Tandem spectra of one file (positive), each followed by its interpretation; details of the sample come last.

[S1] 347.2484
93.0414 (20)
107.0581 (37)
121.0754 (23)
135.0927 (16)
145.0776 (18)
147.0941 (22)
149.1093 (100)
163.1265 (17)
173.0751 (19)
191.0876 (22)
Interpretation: By mass alone: 121.0754 C7H9N2+. No confident formula. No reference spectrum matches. tR 6.3 min.

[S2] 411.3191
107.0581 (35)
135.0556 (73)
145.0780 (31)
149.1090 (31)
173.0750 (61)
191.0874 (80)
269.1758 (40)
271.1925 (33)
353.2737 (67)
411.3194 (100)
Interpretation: No confident formula. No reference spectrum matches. tR 6.5 min.

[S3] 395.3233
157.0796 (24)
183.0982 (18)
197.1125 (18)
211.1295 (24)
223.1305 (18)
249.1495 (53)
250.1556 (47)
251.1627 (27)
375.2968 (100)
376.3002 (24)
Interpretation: No confident formula. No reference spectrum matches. tR 6.5 min.

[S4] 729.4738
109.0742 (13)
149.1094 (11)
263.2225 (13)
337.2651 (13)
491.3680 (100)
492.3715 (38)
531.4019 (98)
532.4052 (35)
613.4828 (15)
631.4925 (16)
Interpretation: Neutral losses: H3PO4 to 631.4925. No confident formula. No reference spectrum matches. tR 6.6 min.

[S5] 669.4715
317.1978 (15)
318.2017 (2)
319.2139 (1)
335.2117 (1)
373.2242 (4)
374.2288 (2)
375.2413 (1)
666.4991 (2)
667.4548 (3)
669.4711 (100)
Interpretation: No confident formula. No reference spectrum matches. tR 6.6 min.

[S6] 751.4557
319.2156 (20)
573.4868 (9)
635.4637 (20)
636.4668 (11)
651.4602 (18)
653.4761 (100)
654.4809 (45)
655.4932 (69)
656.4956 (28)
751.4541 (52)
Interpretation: Best ion formula, uncertain: C39H69NaO10P+. Another ion of the same compound would help confirm this. tR 6.6 min.
Fragment ions: 653.4761 C39H66NaO6+ loss of H3PO4 | 655.4932 C39H68NaO6+ loss of HO4P | 751.4541 precursor

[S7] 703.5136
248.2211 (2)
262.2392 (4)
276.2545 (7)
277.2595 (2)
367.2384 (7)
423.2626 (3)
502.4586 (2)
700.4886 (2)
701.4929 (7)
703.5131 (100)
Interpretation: No confident formula. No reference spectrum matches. tR 6.7 min.

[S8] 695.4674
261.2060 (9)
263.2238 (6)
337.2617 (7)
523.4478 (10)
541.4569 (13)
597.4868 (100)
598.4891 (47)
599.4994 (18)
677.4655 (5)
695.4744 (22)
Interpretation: Best ion formula, uncertain: C39H68O8P+. tR 7.0 min.
Fragment ions: 261.2060 C14H29O4+ | 597.4868 C39H65O4+ loss of H3PO4

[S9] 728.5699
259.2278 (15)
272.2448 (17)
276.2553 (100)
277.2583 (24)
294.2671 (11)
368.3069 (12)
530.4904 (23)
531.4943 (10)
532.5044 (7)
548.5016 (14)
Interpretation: Best ion formula, uncertain: C41H78NO9+. A better scan would help confirm this. tR 7.1 min.

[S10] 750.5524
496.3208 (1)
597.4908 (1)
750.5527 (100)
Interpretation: Best ion formula, uncertain: C41H77NNaO9+. A better scan would help confirm this. tR 7.1 min.

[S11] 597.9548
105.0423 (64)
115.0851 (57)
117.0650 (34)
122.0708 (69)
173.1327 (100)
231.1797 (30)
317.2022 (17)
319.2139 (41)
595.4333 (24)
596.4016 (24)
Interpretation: By mass alone: 173.1327 C13H17+, 122.0708 C6H8N3+, 117.0650 C4H9N2O2+. No confident formula. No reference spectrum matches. tR 7.1 min.

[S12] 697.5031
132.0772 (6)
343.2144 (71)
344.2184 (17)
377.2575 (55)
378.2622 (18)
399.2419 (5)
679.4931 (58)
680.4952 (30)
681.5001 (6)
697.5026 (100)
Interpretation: Neutral losses: H2O to 679.4931. No confident formula. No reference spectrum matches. tR 7.3 min.

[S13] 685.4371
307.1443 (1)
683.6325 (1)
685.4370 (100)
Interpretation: Best ion formula, uncertain: C42H63NaO4P+. Another ion of the same compound would help confirm this. tR 8.4 min.

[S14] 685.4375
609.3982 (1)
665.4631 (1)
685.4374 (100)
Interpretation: Best ion formula, uncertain: C42H63NaO4P+. Another ion of the same compound would help confirm this. tR 8.5 min.

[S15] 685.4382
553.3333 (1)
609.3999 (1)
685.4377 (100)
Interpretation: Best ion formula, uncertain: C42H63NaO4P+. Another ion of the same compound would help confirm this. tR 8.5 min.

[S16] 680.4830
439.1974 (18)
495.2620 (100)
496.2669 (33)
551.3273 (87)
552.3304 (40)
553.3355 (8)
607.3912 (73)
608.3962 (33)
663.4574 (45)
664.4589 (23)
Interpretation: Best ion formula, uncertain: C42H67NO4P+. tR 8.5 min.

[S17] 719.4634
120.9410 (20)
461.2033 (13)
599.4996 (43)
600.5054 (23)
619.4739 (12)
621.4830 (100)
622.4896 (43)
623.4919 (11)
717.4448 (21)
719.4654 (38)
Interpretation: Best ion formula, uncertain: C39H69NaO8P+. tR 8.9 min.
Fragment ions: 599.4996 C37H68NaO4+ loss of C2HO4P | 621.4830 C39H66NaO4+ loss of H3PO4 | 719.4654 precursor

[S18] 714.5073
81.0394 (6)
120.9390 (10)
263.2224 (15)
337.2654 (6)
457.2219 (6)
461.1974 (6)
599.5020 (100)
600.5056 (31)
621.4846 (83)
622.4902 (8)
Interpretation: Best ion formula, uncertain: C39H73NO8P+. Another ion of the same compound would help confirm this. tR 9.0 min.
Fragment ions: 263.2224 C14H31O4+ | 621.4846 C34H70O7P+ loss of C5H3NO

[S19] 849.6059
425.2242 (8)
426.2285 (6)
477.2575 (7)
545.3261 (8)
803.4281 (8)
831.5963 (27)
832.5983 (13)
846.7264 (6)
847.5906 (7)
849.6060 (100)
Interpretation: Neutral losses: H2O to 831.5963. No confident formula. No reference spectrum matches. tR 9.1 min.

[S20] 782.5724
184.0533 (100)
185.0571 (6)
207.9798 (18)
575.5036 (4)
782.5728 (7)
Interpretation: Best ion formula, uncertain: C44H81NO8P+. Another ion of the same compound would help confirm this. tR 9.2 min.

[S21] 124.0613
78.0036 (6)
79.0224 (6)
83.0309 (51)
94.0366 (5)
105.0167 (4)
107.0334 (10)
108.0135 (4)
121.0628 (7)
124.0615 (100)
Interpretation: Best ion formula, uncertain: C3H10NO4+. A better scan would help confirm this. tR 9.3 min.

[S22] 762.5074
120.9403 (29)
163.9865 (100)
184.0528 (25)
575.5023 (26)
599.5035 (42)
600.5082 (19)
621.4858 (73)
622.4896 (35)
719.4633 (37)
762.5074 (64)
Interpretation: Likely the lipid PE 36:4 (C41H74NO8P, [M+Na]+). Another ion of the same compound would help confirm this. tR 9.3 min.
Fragment ions: 719.4633 C39H69NaO8P+ loss of C2H5N | 762.5074 precursor

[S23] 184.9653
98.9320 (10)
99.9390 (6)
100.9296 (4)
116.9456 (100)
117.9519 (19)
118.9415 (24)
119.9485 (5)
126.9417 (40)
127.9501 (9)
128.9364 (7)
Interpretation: Reads as inorganic or metal-containing ion. tR 9.4 min.

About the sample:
Source: Collybia cirrhata
Instrument: impact HD
Run details: setting: wild collected, mushroom festival, rural; extract: methanol; material: mushroom fruiting body tissue
Dataset: Mount Pisgah Mushrooms 2019 Samples
Tags: Mushrooms, Mount Pisgah
